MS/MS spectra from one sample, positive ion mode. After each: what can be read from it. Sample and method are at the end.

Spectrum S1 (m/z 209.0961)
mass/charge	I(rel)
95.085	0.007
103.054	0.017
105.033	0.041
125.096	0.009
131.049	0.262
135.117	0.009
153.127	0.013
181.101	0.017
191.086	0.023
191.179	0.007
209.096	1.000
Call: [M+H]+ of C15H12O; best candidate, uncertain: Chalcone, O=C(C=Cc1ccccc1)c1ccccc1. Elutes at 672 s.
Candidates for C15H12O [M+H]+, with the chance of each: 0.67 Chalcone, O=C(C=Cc1ccccc1)c1ccccc1; 0.33 other
Peak assignments: m/z 209.096 precursor; m/z 191.086 C15H11+ loss of H2O; m/z 181.101 C14H13+ loss of CO; m/z 131.049 C9H7O+ loss of C6H6; m/z 105.033 C7H5O+ loss of C8H8; m/z 103.054 C8H7+ loss of C7H6O

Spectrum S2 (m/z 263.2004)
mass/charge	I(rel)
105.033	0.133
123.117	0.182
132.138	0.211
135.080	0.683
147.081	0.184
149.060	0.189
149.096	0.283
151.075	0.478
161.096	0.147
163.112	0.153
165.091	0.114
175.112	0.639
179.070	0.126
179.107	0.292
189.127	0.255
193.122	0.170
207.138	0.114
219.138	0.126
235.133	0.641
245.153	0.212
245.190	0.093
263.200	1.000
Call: Tentative composition C17H27O2+. Elutes at 675 s.
Peak assignments: m/z 263.200 precursor; m/z 245.190 C17H25O+ loss of H2O; m/z 219.138 C14H19O2+ loss of C3H8; m/z 207.138 C13H19O2+ loss of C4H8; m/z 193.122 C12H17O2+ loss of C5H10; m/z 189.127 C13H17O+ loss of C4H10O; m/z 179.107 C11H15O2+ loss of C6H12; m/z 175.112 C12H15O+ loss of C5H12O; m/z 165.091 C10H13O2+ loss of C7H14; m/z 163.112 C11H15O+ loss of C6H12O; m/z 161.096 C11H13O+ loss of C6H14O; m/z 151.075 C9H11O2+ loss of C8H16; m/z 149.096 C10H13O+ loss of C7H14O; m/z 149.060 C9H9O2+ loss of C8H18; m/z 147.081 C10H11O+ loss of C7H16O; m/z 135.080 C9H11O+ loss of C8H16O; m/z 123.117 C9H15+ loss of C8H12O2; m/z 105.033 C7H5O+ loss of C10H22O

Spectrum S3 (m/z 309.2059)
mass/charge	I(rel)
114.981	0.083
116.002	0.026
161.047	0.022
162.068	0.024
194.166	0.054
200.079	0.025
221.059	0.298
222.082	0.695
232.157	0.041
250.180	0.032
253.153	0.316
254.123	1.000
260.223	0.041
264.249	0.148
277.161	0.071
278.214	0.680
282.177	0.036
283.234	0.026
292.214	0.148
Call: Composition C18H29O4+; not identified further. A better scan would help confirm this. Much of the strong signal is not assigned to this ion. Elutes at 677 s.

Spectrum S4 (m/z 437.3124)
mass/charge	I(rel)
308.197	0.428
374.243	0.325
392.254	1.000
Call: Tentative composition C23H41N4O4+. Elutes at 680 s.
Peak assignments: m/z 392.254 C21H34N3O4+ loss of C2H7N; m/z 374.243 C21H32N3O3+ loss of C2H9NO; m/z 308.197 C16H26N3O3+ loss of C7H15NO

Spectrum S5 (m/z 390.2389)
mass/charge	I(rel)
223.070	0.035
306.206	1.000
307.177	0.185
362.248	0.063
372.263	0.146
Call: Tentative composition C21H32N3O4+. A better scan would help confirm this. Elutes at 686 s.
Peak assignments: m/z 307.177 C17H25NO4+•; m/z 306.206 C18H28NO3+ loss of C3H4N2O

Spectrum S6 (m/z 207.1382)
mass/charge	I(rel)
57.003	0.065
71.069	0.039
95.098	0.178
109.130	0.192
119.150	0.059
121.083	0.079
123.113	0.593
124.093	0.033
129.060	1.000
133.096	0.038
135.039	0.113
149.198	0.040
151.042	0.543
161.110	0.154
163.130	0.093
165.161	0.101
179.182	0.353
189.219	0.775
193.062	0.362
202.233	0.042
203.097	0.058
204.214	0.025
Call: Composition C13H19O2+; not identified further. A better scan would help confirm this. Much of the strong signal is not assigned to this ion. Elutes at 690 s.

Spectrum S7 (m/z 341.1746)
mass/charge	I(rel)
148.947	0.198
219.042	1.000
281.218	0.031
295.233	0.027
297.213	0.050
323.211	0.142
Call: Composition C21H25O4+; not identified further. A better scan would help confirm this. Much of the strong signal is not assigned to this ion. Elutes at 693 s.

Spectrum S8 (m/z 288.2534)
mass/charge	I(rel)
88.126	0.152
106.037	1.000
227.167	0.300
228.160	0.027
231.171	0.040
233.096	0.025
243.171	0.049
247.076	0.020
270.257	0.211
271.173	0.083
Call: Tentative composition C16H34NO3+. Much of the strong signal is not assigned to this ion. Elutes at 694 s.

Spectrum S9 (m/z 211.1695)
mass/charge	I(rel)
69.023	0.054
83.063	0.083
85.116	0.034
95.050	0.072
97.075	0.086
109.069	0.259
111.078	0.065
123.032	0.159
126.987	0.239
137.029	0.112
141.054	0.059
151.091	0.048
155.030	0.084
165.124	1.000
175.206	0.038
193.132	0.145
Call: Composition C13H23O2+; not identified further. A better scan would help confirm this. Much of the strong signal is not assigned to this ion. Elutes at 697 s.

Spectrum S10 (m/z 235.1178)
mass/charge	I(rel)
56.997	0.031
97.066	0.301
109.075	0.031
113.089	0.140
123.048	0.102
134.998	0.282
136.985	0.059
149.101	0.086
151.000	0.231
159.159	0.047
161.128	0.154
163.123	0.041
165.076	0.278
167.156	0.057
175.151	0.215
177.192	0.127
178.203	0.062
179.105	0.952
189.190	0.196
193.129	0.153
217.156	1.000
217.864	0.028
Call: By mass alone: 165.076 C6H13O5+, 161.128 C7H17N2O2+. Elutes at 700 s.

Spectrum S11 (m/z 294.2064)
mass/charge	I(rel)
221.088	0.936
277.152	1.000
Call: Tentative composition C17H28NO3+. Much of the strong signal is not assigned to this ion. Elutes at 701 s.

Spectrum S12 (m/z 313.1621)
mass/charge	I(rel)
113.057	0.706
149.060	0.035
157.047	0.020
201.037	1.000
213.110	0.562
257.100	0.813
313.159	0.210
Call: Likely formula C14H26O6 ([M+Na]+, ion C14H26NaO6+). Elutes at 705 s.
Candidates for C14H26O6 [M+Na]+, with the chance of each: 0.14 CC(C)(C)OC(=O)OCCCCOC(=O)OC(C)(C)C (in silico); 0.86 other
Peak assignments: m/z 313.159 precursor; m/z 257.100 C10H18NaO6+ loss of C4H8; m/z 213.110 C9H18NaO4+ loss of C5H8O2; m/z 201.037 C6H10NaO6+ loss of C8H16; m/z 113.057 C4H10NaO2+

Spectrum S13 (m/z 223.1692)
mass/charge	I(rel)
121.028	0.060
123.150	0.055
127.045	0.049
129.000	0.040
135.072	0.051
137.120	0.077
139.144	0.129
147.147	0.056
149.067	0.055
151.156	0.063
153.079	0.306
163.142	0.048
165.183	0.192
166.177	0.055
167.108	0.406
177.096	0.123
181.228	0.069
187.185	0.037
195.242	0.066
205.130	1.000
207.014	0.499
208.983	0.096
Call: Composition C14H23O2+; not identified further. A better scan would help confirm this. Much of the strong signal is not assigned to this ion. Elutes at 708 s.

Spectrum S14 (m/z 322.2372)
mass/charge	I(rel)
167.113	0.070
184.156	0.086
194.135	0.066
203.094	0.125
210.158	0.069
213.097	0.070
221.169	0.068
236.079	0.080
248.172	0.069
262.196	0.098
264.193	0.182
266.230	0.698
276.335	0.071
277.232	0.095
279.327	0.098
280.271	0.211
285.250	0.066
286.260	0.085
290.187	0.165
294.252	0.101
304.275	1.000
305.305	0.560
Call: Tentative composition C19H32NO3+. Much of the strong signal is not assigned to this ion. Elutes at 710 s.

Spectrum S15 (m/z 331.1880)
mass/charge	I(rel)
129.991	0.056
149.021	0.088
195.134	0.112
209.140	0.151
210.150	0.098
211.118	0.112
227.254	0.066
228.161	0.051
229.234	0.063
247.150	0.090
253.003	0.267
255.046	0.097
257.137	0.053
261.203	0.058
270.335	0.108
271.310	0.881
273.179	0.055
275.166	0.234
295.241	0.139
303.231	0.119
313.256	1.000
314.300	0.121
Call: Composition C18H28NaO4+; not identified further. Another ion of the same compound would help confirm this. Much of the strong signal is not assigned to this ion. Elutes at 711 s.

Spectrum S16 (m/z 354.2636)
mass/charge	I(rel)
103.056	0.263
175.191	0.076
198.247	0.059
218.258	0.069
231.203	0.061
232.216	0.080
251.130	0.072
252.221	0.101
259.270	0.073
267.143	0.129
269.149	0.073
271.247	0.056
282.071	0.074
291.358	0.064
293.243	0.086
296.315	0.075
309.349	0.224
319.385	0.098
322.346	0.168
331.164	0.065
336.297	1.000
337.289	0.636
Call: Tentative composition C20H36NO4+. A better scan would help confirm this. Much of the strong signal is not assigned to this ion. Elutes at 713 s.

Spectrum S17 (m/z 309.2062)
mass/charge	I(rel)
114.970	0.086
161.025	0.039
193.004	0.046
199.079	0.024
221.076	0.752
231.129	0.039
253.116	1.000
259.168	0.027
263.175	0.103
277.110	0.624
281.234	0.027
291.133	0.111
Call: Composition C18H29O4+; not identified further. A better scan would help confirm this. Much of the strong signal is not assigned to this ion. Elutes at 715 s.

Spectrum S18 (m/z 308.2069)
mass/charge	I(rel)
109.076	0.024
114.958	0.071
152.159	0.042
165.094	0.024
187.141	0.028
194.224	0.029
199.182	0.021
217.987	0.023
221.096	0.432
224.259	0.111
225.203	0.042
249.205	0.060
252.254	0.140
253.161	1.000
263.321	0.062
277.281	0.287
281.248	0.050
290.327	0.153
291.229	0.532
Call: Tentative composition C14H30NO6+. Another ion of the same compound would help confirm this. Much of the strong signal is not assigned to this ion. Elutes at 715 s.

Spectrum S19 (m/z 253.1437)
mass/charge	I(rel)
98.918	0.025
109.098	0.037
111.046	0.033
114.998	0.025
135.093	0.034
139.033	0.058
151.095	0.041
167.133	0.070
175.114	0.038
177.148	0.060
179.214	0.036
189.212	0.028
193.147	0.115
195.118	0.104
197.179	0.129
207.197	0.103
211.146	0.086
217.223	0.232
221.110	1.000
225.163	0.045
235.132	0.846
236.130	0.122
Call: Composition C14H21O4+; not identified further. A better scan would help confirm this. Much of the strong signal is not assigned to this ion. Elutes at 717 s.

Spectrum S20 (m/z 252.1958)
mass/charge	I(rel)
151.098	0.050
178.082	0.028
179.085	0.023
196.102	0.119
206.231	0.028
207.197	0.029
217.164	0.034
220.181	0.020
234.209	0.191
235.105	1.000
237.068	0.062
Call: Tentative composition C15H26NO2+. Another ion of the same compound would help confirm this. Much of the strong signal is not assigned to this ion. Elutes at 722 s.

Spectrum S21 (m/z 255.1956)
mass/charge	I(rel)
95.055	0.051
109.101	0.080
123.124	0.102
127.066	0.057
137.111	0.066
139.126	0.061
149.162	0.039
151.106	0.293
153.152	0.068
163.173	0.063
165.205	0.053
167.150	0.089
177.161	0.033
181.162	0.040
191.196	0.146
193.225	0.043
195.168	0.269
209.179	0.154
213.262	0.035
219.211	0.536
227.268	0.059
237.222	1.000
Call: Composition C15H27O3+; not identified further. A better scan would help confirm this. Much of the strong signal is not assigned to this ion. Elutes at 725 s.

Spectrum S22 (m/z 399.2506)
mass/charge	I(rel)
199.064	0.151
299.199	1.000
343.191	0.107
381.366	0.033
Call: Likely Tri(butoxyethyl)phosphate, CCCCOCCOP(=O)(OCCOCCCC)OCCOCCCC (C18H39O7P, [M+H]+). Class: Organic phosphoric acids and derivatives. A better scan would help confirm this. Elutes at 726 s.
Candidates for C18H39O7P [M+H]+, with the chance of each: 0.80 Tri(butoxyethyl)phosphate, CCCCOCCOP(=O)(OCCOCCCC)OCCOCCCC; 0.20 other
Peak assignments: m/z 299.199 C13H32O5P+ loss of C5H8O2

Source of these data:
Organism: Homo sapiens
Instrument: LTQ Orbitrap Velos
Study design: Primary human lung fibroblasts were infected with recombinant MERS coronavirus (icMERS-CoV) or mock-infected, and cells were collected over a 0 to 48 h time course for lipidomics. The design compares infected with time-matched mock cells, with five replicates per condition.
Treatment: mock infection (no virus)
Material: primary lung fibroblasts
Method: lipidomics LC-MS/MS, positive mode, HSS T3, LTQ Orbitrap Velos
Time: 0 h
Title: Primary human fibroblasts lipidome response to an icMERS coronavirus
